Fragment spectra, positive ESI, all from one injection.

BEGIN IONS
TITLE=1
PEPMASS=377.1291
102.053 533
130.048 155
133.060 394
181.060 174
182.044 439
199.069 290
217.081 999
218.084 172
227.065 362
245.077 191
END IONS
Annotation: Tentatively Asp-Glu-Asn, NC(=O)CC(NC(=O)C(CCC(=O)O)NC(=O)C(N)CC(=O)O)C(=O)O or a related isomer (C13H20N4O9, [M+H]+). (p = 0.64). It comes off at 1.7 min.
Peaks:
m/z 245.077 C12H11N3O3+•
m/z 227.065 C9H11N2O5+
m/z 217.081 C8H13N2O5+
m/z 199.069 C8H11N2O4+
m/z 182.044 C8H8NO4+
m/z 181.060 C8H9N2O3+
m/z 133.060 C4H9N2O3+
Possible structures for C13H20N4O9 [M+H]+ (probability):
Asp-Glu-Asn, NC(=O)CC(NC(=O)C(CCC(=O)O)NC(=O)C(N)CC(=O)O)C(=O)O, p=0.64
other, p=0.36

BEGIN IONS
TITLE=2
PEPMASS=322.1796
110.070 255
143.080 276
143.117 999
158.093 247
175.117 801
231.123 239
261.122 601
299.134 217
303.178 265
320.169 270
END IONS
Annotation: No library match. No confident formula. Fragments with one fitting formula: 143.117 C7H15N2O+, 143.080 C6H11N2O2+, 110.070 C5H8N3+. It comes off at 1.9 min.

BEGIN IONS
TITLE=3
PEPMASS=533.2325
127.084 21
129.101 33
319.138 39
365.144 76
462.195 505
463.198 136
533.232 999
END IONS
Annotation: Likely CC(NC(=O)C1CCCN1C(=O)CNC(=O)C1CC(O)CN1C(=O)C1CCCN1C(=O)CN)C(=O)O or a close isomer (C22H34N6O8, [M+Na]+). (p = 0.72). It comes off at 1.9 min.
Peaks:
m/z 533.232 precursor
m/z 462.195 C21H28N5O7+ loss of CH6NNaO
m/z 129.101 C6H13N2O+
Possible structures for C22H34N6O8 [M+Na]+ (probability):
CC(NC(=O)C1CCCN1C(=O)CNC(=O)C1CC(O)CN1C(=O)C1CCCN1C(=O)CN)C(=O)O, p=0.72
other, p=0.28

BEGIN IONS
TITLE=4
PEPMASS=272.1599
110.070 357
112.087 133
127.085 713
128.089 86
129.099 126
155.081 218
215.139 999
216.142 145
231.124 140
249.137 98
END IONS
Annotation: Composition C12H22N3O4+; not identified further. A better scan would help confirm this. It comes off at 1.9 min.

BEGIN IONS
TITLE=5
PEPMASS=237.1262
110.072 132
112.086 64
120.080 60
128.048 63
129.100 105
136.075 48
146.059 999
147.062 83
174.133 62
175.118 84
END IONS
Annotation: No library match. No confident formula. It comes off at 1.9 min.

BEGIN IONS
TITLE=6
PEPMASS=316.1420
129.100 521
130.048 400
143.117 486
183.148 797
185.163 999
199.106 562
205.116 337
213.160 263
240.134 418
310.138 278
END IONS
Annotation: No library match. No confident formula. Fragments with one fitting formula: 143.117 C7H15N2O+. It comes off at 1.9 min.

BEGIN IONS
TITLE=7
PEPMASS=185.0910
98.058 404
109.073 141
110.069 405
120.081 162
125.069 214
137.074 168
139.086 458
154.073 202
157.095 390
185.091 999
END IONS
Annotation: Best ion formula, uncertain: C8H13N2O3+. It comes off at 1.9 min.

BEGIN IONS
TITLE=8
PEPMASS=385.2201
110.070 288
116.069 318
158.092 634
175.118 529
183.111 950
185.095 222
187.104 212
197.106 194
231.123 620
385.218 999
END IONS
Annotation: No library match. Candidate ion formulas, none certain: C21H29N4O3+, score 0.14. Fragments with one fitting formula: 110.070 C5H8N3+. It comes off at 1.9 min.

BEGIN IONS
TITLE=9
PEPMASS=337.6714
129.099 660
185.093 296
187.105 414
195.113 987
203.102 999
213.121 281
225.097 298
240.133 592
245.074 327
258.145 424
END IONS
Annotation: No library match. No confident formula. It comes off at 1.9 min.

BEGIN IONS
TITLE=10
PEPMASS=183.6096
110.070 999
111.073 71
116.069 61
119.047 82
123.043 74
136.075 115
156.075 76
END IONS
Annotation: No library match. No confident formula. It comes off at 1.7 min.

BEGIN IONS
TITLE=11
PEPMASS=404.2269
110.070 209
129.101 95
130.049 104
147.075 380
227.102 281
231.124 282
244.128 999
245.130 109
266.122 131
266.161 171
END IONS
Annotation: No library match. No confident formula. Fragments with one fitting formula: 147.075 C5H11N2O3+, 130.049 C5H8NO3+, 110.070 C5H8N3+. It comes off at 1.9 min.

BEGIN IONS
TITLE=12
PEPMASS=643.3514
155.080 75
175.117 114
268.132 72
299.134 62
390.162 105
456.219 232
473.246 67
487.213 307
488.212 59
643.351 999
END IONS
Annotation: Best ion formula, uncertain: C26H47N10O9+. (p = 0.77). It comes off at 1.9 min.
Peaks:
m/z 643.351 precursor
m/z 488.212 C23H30N5O7+
m/z 390.162 C19H24N3O6+
m/z 268.132 C17H18NO2+
m/z 175.117 C6H15N4O2+
m/z 155.080 C7H11N2O2+

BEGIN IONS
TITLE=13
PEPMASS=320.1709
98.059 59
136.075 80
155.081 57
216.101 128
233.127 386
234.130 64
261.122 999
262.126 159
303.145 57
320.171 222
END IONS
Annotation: Tentatively N=C(N)NCCCC1NC(=O)C(Cc2ccc(O)cc2)NC1=O or a related isomer (C15H21N5O3, [M+H]+). (p = 0.67). It comes off at 1.7 min.
Peaks:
m/z 320.171 precursor
m/z 261.122 C14H17N2O3+ loss of CH5N3
m/z 233.127 C13H17N2O2+ loss of C2H5N3O
m/z 216.101 C13H14NO2+
m/z 155.081 C7H11N2O2+
m/z 136.075 C8H10NO+
m/z 98.059 C5H8NO+
Possible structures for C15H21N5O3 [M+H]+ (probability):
N=C(N)NCCCC1NC(=O)C(Cc2ccc(O)cc2)NC1=O, p=0.67
other, p=0.33

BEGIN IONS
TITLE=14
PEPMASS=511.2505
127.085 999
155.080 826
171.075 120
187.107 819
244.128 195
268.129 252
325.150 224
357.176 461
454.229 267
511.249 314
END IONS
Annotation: Tentatively CC(NC(=O)C1CCCN1C(=O)CNC(=O)C1CC(O)CN1C(=O)C1CCCN1C(=O)CN)C(=O)O or a related isomer (C22H34N6O8, [M+H]+). Likely class: Polypeptides. (p = 0.57). It comes off at 1.8 min.
Peaks:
m/z 511.249 precursor
m/z 325.150 C16H23NO6+•
m/z 244.128 C10H18N3O4+
m/z 187.107 C8H15N2O3+
m/z 171.075 C7H11N2O3+
m/z 155.080 C7H11N2O2+
m/z 127.085 C6H11N2O+
Possible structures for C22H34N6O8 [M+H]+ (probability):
CC(NC(=O)C1CCCN1C(=O)CNC(=O)C1CC(O)CN1C(=O)C1CCCN1C(=O)CN)C(=O)O, p=0.57
other, p=0.43

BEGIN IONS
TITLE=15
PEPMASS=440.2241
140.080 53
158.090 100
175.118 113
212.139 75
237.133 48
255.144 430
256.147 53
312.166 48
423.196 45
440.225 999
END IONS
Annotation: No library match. Candidate ion formulas, none certain: C18H30N7O6+, score 0.12. Losses from the precursor: NH3 to 423.196. Fragments with one fitting formula: 158.090 C6H12N3O2+, 140.080 C6H10N3O+. It comes off at 1.7 min.

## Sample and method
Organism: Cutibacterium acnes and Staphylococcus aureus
Mass spectrometer: maXis
Run details: treatment: coculture; setting: anaerobic culture; material: culture supernatant XAD16 extract; method: C18 reversed phase, ESI positive, maXis Q-TOF; strain: KPA171202 and JE2; medium: BHI liquid medium
Project: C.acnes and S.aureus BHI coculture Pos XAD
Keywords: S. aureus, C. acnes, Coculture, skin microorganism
